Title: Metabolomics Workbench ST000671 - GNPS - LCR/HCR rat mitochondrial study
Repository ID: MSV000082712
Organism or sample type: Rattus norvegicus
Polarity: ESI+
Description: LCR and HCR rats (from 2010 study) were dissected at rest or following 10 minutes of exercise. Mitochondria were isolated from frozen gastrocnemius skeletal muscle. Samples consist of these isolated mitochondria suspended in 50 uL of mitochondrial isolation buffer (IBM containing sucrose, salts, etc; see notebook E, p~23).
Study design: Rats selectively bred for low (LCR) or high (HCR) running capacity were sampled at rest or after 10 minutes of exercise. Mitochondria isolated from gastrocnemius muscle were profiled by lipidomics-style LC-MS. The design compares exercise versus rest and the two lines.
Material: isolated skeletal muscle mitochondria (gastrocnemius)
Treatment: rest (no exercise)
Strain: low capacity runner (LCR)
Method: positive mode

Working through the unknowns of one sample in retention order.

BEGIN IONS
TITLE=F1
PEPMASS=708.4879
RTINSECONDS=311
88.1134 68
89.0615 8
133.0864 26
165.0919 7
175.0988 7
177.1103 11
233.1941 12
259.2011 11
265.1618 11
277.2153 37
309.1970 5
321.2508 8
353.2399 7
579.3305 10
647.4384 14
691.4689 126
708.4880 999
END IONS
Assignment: Low-mass fragments fit 165.0919 C10H13O2+, 133.0864 C6H13O3+. Commonly read as 133.0864 (polyethylene glycol unit), though other structures fit. No formula scored well. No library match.

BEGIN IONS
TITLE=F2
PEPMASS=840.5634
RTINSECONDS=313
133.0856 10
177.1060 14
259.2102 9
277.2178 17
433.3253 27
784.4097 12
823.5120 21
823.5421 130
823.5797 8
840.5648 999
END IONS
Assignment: Precursor loses NH3 to 823.5421. Ion formula probably C46H81NO10P+. The selected precursor is its M+2 isotope peak.

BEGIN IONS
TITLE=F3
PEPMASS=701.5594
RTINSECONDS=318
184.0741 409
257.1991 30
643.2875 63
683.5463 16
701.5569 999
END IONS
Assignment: Probably SM 34:2;O2, C39H77N2O6P, as [M+H]+.

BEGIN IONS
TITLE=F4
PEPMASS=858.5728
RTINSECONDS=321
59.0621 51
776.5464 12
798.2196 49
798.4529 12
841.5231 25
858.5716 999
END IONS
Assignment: Ion formula probably C50H76N5O7+. This ion alone may not settle the call.

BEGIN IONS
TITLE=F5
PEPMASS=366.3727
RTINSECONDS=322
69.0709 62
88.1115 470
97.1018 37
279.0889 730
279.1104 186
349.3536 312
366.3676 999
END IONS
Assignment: Low-mass fragments fit 97.1018 C7H13+, 88.1115 C5H14N+. No formula scored well. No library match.

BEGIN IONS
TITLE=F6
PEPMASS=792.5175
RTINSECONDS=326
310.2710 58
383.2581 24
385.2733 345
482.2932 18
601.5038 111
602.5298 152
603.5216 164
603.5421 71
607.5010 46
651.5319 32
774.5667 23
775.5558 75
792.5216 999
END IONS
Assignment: Tentatively the lipid PS O-38:7 (C44H74NO9P, [M+H]+). This scan alone may not settle the call.

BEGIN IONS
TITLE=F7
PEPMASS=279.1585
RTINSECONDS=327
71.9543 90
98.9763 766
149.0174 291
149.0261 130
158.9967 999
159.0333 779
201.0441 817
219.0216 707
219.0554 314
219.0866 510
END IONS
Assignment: Likely calcium adduct ion: CaC10H27N2O4+.

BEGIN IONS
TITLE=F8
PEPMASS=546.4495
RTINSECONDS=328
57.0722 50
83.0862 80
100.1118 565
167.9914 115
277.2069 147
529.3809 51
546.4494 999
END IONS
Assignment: Low-mass fragments fit 100.1118 C6H14N+, 83.0862 C6H11+. No formula scored well. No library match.

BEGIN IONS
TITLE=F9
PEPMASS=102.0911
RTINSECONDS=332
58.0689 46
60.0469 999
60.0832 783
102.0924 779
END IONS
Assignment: Ion formula probably C5H12NO+.

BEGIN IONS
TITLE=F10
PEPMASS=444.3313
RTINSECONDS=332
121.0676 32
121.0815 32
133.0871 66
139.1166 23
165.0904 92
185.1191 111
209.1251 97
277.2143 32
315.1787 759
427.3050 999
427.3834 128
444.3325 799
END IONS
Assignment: Precursor loses NH3 to 427.3050. Ion formula probably C24H46NO6+. The call may need more than this one scan.
Candidates for C24H42O6 [M+NH4]+, with the chance of each: 46% CC(C)(C)CC(C)(C)c1ccc(OCCOCCOCCOCCOCCO)cc1 | 54% other

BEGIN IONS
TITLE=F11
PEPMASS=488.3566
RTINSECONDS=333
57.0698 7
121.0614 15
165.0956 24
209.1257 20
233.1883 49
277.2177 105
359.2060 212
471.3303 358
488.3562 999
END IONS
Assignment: Precursor loses NH3 to 471.3303. Tentatively CC(C)(C)CC(C)(C)c1ccc(OCCOCCOCCOCCOCCOCCO)cc1 or a related isomer (C26H46O7, [M+NH4]+).
Candidates for C26H46O7 [M+NH4]+, with the chance of each: 45% CC(C)(C)CC(C)(C)c1ccc(OCCOCCOCCOCCOCCOCCO)cc1 | 55% other

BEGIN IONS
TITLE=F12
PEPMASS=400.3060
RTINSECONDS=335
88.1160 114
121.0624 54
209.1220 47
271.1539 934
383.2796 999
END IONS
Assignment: Precursor loses NH3 to 383.2796. Tentative formulas, best first: C22H42NO5+, score 0.25. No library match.

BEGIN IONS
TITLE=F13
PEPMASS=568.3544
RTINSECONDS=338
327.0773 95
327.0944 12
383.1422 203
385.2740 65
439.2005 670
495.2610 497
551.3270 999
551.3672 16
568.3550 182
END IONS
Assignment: Likely formula C34H47O4P ([M+NH4]+, ion C34H51NO4P+).
Candidates for C34H47O4P [M+NH4]+, with the chance of each: 22% bis(2,4-ditert-butylphenyl) phenyl phosphate, CC(C)(C)c1ccc(OP(=O)(Oc2ccccc2)Oc2ccc(C(C)(C)C)cc2C(C)(C)C)c(C(C)(C)C)c1 | 12% CC(C)(C)c1ccc(OP(=O)(Oc2ccc(C(C)(C)C)cc2)Oc2ccc(C(C)(C)C)cc2C(C)(C)C)cc1 (in silico) | 66% other

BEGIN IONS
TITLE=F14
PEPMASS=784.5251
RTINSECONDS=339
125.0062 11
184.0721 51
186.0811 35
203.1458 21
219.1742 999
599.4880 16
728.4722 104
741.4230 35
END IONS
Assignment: Likely formula C48H69N3O6 ([M+H]+, ion C48H70N3O6+). Class: Benzene and substituted derivatives.
Candidates for C48H69N3O6 [M+H]+, with the chance of each: 30% Irganox 3114, CC(C)(C)c1cc(Cn2c(=O)n(Cc3cc(C(C)(C)C)c(O)c(C(C)(C)C)c3)c(=O)n(Cc3cc(C(C)(C)C)c(O)c(C(C)(C)C)c3)c2=O)cc(C(C)(C)C)c1O | 70% other

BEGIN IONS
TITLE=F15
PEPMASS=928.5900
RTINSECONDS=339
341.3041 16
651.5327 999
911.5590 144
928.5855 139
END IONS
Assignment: Tentatively the lipid PI 40:6 (C49H83O13P, [M+NH4]+).

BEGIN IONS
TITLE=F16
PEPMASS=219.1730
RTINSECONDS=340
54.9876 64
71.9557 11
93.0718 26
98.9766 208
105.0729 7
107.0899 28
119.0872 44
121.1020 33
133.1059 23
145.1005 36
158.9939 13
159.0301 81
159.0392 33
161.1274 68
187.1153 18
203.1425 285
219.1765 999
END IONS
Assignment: Low-mass fragments fit 145.1005 C11H13+. No formula scored well. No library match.

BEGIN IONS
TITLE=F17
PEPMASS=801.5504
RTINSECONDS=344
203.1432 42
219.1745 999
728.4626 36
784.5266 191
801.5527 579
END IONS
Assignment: Precursor loses NH3 to 784.5266. [M+NH4]+ of C48H69N3O6; best candidate, uncertain: Irganox 3114, CC(C)(C)c1cc(Cn2c(=O)n(Cc3cc(C(C)(C)C)c(O)c(C(C)(C)C)c3)c(=O)n(Cc3cc(C(C)(C)C)c(O)c(C(C)(C)C)c3)c2=O)cc(C(C)(C)C)c1O. Class: Benzene and substituted derivatives.
Candidates for C48H69N3O6 [M+NH4]+, with the chance of each: 65% Irganox 3114, CC(C)(C)c1cc(Cn2c(=O)n(Cc3cc(C(C)(C)C)c(O)c(C(C)(C)C)c3)c(=O)n(Cc3cc(C(C)(C)C)c(O)c(C(C)(C)C)c3)c2=O)cc(C(C)(C)C)c1O | 35% other

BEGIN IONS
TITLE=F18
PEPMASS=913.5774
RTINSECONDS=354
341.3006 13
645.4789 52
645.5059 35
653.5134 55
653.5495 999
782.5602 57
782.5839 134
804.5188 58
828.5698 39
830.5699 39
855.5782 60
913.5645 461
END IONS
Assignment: Tentatively the lipid PI 40:5 (C49H85O13P, [M+H]+).

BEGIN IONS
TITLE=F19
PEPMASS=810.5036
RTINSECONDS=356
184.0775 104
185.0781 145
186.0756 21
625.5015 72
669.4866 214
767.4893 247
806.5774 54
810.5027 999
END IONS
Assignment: Precursor loses C2H8NO4P to 669.4866. Ion formula probably C47H73NO8P+.

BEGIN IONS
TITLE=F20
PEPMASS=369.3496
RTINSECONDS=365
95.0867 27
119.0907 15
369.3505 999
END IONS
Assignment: Ion formula probably C27H45+. This scan alone may not settle the call.

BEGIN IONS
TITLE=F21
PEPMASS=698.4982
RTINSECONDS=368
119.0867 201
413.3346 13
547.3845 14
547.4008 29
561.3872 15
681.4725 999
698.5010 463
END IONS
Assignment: Precursor loses NH3 to 681.4725. Ion formula probably C42H68NO7+.
Candidates for C42H64O7 [M+NH4]+, with the chance of each: 14% CCCCCCCCCCCCCCCCCC(=O)OCC(O)C1OC(c2ccc(C)c(C)c2)OC2COC(c3ccc(C)c(C)c3)OC21 | 86% other

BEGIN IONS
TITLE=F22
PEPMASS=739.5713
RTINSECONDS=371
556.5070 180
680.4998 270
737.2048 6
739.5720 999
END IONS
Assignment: Precursor loses C3H9N to 680.4998. Likely formula C40H81N2O6P ([M+Na]+, ion C40H81N2NaO6P+). Class: Sphingolipids.

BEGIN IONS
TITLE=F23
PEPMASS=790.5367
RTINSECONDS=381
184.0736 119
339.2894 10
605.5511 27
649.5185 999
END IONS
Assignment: Precursor loses C2H8NO4P to 649.5185. Ion formula probably C45H77NO8P+. Class: Glycerophospholipids.

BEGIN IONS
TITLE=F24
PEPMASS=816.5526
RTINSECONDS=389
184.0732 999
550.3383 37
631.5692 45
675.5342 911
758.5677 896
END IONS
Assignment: Precursor loses C2H8NO4P to 675.5342. Ion formula probably C47H79NO8P+.

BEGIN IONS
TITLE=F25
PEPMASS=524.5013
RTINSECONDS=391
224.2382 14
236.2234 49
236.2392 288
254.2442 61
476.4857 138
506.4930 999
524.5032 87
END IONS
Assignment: Precursor loses H2O to 506.4930. Tentative formulas, best first: C33H66NO3+, score 0.92. Top candidate: [M+H]+ of C33H65NO3. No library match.
